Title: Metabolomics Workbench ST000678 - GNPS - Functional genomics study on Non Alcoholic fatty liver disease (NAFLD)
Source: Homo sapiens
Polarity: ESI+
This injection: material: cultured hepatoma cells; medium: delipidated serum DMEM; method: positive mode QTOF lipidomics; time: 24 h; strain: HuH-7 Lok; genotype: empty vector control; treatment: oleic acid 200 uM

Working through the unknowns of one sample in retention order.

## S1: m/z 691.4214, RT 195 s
301.140 31 C16H22NaO4+
413.264 100 C24H38NaO4+
576.506 2
691.421 42 precursor
Interpretation: Ion formula probably C40H60NaO8+. This scan alone may not settle the call.

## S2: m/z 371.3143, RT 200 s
55.055 2
57.072 2
59.062 36
71.087 3
83.051 5
88.114 4
101.022 1
101.061 10
111.044 22 C6H7O2+
113.131 2
128.951 2
129.054 74 C6H9O3+
147.064 22 C6H11O4+
166.952 2
194.957 1
241.181 20
250.946 4
259.191 27 C14H27O4+
266.995 4
268.982 8
284.194 1
288.984 1
308.979 1
310.875 1
311.155 1
312.200 1
329.195 1
329.895 2
353.298 1
354.318 1
354.358 4
355.064 6
355.114 1
356.222 3
371.316 100 precursor
Interpretation: Likely formula C22H42O4 ([M+H]+, ion C22H43O4+). Likely class: Fatty Acyls.
Possible structures for C22H42O4 [M+H]+ (probability): Di(2-ethylhexyl) adipate, CCCCC(CC)COC(=O)CCCCC(=O)OCC(CC)CCCC 0.30 | Dioctyl adipate, CCCCCCCCOC(=O)CCCCC(=O)OCCCCCCCC 0.12 | other 0.58

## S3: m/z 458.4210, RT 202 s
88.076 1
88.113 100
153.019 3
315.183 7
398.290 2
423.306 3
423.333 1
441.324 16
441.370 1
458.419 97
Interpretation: Candidate ion formulas, none certain: C27H56NO4+ (score 0.69, explains 45%). By mass alone: 88.113 C5H14N+.

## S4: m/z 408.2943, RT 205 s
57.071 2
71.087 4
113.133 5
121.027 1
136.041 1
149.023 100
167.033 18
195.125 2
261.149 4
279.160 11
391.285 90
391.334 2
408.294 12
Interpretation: Ion formula probably C24H42NO2S+. This scan alone may not settle the call. Some main peaks are unassigned, so the spectrum may be mixed.

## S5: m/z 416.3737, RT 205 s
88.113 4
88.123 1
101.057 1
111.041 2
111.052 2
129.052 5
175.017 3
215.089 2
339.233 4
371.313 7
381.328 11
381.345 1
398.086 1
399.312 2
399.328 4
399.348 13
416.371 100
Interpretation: Ion formula probably C24H50NO4+. This scan alone may not settle the call.

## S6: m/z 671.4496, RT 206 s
301.140 11 C16H22NaO4+
393.296 100 C22H42NaO4+
671.445 17 precursor
Interpretation: Ion formula probably C38H64NaO8+.

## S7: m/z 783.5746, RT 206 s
393.296 100 C22H42NaO4+
413.266 41
783.575 52 precursor
Interpretation: Likely formula C46H80O8 ([M+Na]+, ion C46H80NaO8+).

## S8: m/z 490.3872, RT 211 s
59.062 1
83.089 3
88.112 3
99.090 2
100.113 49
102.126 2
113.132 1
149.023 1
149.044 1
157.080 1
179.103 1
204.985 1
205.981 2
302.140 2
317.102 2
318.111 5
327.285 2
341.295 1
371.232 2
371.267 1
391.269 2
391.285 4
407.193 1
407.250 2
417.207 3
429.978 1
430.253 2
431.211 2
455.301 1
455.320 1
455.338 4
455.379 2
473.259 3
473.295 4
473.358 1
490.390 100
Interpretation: Ion formula probably C30H52NO4+. This scan alone may not settle the call.

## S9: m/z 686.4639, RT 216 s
113.133 2
149.022 26 C8H5O3+
167.033 6 C8H7O4+
205.085 7 C12H13O3+
261.149 3
279.159 30 C16H23O4+
296.186 1
391.282 100 C24H39O4+
408.310 4 C24H42NO4+
686.461 11 precursor
Interpretation: Ion formula probably C40H64NO8+. Another ion of the same compound would help confirm this.

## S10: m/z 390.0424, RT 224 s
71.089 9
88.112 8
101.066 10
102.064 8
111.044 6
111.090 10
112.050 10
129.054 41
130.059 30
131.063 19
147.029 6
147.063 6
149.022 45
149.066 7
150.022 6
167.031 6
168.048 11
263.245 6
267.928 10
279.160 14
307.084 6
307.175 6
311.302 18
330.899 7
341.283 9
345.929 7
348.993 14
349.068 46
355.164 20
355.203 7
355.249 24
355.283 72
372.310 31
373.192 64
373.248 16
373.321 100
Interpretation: By mass alone: 112.050 C4H6N3O+, 111.044 C6H7O2+, 88.112 C5H14N+.

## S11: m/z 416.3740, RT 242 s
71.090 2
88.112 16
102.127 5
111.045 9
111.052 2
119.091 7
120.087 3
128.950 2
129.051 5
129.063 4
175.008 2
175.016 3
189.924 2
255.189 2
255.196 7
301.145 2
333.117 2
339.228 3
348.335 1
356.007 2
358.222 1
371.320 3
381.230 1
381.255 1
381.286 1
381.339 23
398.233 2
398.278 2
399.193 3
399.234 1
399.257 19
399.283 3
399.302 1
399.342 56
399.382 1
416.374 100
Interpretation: Ion formula probably C24H50NO4+. This scan alone may not settle the call.

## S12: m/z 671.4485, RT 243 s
59.061 2
301.141 12 C16H22NaO4+
393.300 100 C24H41O4+
547.755 1
611.213 1
671.450 19 precursor
Interpretation: Ion formula probably C38H64NaO8+.

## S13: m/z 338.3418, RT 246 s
55.057 1
57.072 1
59.062 9
60.065 2
60.083 2
69.071 1
71.087 1
81.070 1 C6H9+
83.086 1
95.085 1 C7H11+
97.102 1 C7H13+
109.100 1 C8H13+
111.079 1 C7H11O+
111.117 1 C8H15+
114.091 1 C6H12NO+
121.101 1 C9H13+
123.118 1
125.095 1 C8H13O+
128.106 1 C7H14NO+
135.117 2 C10H15+
139.112 1 C9H15O+
142.122 1 C8H16NO+
149.132 1 C11H17+
163.146 1
177.162 1
212.201 1 C13H26NO+
226.215 1 C14H28NO+
240.231 1 C15H30NO+ loss of C7H14
254.245 1
256.262 3 C16H34NO+ loss of C6H10
268.263 1 C17H34NO+ loss of C5H10
279.159 1
282.279 1 C18H36NO+ loss of C4H8
303.305 6 C22H39+ loss of H2O + NH3
321.315 11 C22H41O+ loss of NH3
338.340 100 precursor
Interpretation: A weak lead: FA 22:1 amide, C22H43NO, [M+H]+.

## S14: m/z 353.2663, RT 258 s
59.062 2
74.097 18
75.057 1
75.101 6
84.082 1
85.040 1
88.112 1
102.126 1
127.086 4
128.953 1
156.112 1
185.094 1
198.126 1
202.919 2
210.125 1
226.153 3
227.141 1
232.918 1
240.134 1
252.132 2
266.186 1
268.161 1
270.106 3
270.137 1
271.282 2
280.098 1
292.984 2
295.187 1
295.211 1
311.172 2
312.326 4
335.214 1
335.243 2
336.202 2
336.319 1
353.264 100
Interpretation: By mass alone: 127.086 C6H11N2O+, 85.040 C3H5N2O+.

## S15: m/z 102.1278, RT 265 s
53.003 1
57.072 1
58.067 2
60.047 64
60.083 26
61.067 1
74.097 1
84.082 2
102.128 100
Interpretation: Ion formula probably C6H16N+.

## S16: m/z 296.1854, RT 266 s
121.028 3
149.023 100 C8H5O3+
205.085 17
279.159 21 C16H23O4+ loss of NH3
Interpretation: [M+NH4]+ of C16H22O4; probably Dibutyl phthalate, CCCCOC(=O)c1ccccc1C(=O)OCCCC or a near isomer. Likely class: Benzene and substituted derivatives.
Possible structures for C16H22O4 [M+NH4]+ (probability): Dibutyl phthalate, CCCCOC(=O)c1ccccc1C(=O)OCCCC 0.45 | Diisobutyl phthalate, CC(C)COC(=O)c1ccccc1C(=O)OCC(C)C 0.03 | other 0.52
